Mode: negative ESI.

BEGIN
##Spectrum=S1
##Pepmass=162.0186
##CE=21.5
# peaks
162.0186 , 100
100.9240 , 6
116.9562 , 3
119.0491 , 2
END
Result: Reads as inorganic or metal-containing ion. A better scan would help confirm this. Confidence 0.78. RT 1789 s.

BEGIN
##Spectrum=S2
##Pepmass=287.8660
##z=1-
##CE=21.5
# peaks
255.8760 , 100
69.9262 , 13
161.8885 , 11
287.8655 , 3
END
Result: Reads as inorganic or metal-containing ion. A better scan would help confirm this. Confidence 0.78. RT 1792 s.

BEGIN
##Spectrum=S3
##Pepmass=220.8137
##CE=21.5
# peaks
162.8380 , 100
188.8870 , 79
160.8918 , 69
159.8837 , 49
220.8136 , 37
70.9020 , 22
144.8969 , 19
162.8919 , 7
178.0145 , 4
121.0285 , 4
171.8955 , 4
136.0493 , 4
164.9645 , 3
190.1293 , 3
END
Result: Reads as inorganic or metal-containing ion. Confidence 0.80. The spectrum may be mixed. RT 1792 s.

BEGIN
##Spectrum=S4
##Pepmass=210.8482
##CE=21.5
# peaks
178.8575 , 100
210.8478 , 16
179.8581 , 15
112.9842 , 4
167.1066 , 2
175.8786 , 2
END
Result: Reads as inorganic or metal-containing ion. Confidence 0.80. RT 1793 s.

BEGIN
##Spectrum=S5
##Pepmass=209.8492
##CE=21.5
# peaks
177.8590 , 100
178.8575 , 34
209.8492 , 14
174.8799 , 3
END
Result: Reads as inorganic or metal-containing ion. Confidence 0.80. RT 1794 s.

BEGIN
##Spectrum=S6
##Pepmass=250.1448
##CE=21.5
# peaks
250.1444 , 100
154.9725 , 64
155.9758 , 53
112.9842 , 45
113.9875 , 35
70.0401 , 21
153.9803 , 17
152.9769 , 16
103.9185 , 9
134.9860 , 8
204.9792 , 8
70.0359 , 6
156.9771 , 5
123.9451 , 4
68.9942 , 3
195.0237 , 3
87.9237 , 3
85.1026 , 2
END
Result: Reads as inorganic or metal-containing ion. Confidence 0.80. The spectrum may be mixed. RT 1794 s.

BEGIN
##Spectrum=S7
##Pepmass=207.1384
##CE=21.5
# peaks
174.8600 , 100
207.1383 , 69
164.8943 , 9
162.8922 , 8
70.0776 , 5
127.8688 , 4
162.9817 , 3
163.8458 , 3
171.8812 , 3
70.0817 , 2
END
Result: Reads as inorganic or metal-containing ion. Confidence 0.80. The spectrum may be mixed. RT 1795 s.

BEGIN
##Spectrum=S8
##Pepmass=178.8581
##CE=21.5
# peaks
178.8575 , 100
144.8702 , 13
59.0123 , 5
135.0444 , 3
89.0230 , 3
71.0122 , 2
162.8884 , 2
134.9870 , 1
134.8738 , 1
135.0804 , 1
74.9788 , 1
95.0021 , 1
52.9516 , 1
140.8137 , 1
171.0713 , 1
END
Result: Reads as inorganic or metal-containing ion. A better scan would help confirm this. Confidence 0.78. RT 1796 s.

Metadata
Organism: Solanum lycopersicum
Mass spectrometer: Thermo Q Exactive Plus Orbitrap
Material: roots
Method: C30 reversed phase, negative mode
Treatment: hypoxia (48 h waterlogging)
Strain: Moneymaker
Extract: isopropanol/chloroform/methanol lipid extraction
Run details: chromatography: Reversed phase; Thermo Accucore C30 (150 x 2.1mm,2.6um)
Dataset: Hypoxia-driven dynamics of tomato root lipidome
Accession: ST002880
